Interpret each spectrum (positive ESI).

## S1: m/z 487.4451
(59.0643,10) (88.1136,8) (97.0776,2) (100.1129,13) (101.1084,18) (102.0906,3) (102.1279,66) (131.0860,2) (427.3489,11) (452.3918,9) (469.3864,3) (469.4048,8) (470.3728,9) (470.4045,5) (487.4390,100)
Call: Low-mass fragments fit 102.1279 C6H16N+, 101.1084 C5H13N2+, 100.1129 C6H14N+. Candidate ion formulas, none certain: C28H59N2O4+, score 0.19. tR 180 s.

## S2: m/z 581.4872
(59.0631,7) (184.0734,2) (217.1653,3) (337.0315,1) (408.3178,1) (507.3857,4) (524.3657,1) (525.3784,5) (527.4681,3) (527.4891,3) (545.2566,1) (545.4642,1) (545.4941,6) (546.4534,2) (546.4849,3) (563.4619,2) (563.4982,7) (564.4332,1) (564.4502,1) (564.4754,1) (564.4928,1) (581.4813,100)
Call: Neutral losses: H2O + NH3 to 546.4534. tR 181 s.

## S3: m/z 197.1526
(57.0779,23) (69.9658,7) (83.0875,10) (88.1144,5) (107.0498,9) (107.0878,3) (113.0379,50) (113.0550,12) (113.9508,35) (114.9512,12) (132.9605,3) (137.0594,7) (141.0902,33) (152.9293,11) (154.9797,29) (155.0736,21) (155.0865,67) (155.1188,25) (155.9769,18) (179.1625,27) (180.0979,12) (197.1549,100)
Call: Ion C12H21O2+, likely [M+H]+ of C12H20O2; structure open. tR 182 s.

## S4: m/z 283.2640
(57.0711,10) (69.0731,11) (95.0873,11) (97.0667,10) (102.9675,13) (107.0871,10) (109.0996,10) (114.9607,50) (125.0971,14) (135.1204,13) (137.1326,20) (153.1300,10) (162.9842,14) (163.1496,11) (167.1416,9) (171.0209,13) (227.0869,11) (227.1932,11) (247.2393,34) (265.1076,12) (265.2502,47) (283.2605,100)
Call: Low-mass fragments fit 137.1326 C10H17+, 125.0971 C8H13O+, 57.0711 C4H9+. tR 182 s.

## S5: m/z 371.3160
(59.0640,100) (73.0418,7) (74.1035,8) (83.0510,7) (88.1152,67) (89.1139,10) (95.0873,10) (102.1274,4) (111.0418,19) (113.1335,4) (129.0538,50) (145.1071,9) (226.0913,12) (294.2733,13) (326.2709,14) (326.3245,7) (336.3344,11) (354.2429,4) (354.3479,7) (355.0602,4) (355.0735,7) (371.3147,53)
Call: Ion formula probably C22H43O4+. This spectrum alone may not be enough to confirm it. tR 183 s.

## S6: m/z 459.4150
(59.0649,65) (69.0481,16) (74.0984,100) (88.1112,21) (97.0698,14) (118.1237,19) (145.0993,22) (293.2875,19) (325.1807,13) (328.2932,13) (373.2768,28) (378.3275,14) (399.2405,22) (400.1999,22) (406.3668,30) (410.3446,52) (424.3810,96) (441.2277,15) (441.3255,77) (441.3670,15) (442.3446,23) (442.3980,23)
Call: Neutral losses: H2O + NH3 to 424.3810. Low-mass fragments fit 118.1237 C6H16NO+, 88.1112 C5H14N+. tR 183 s.

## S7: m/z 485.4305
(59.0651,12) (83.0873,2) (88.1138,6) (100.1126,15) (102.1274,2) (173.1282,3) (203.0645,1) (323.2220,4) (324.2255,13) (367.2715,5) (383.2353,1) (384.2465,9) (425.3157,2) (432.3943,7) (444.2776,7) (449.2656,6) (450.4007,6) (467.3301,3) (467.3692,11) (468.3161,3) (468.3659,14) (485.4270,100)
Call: Low-mass fragments fit 102.1274 C6H16N+, 100.1126 C6H14N+. tR 184 s.

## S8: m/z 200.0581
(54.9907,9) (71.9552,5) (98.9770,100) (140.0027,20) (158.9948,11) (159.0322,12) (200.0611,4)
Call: Probably not a sample metabolite as such: calcium adduct ion, CaC7H14NO3+. Confidence 0.58. tR 185 s.

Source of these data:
Run type: pooled QC
Title: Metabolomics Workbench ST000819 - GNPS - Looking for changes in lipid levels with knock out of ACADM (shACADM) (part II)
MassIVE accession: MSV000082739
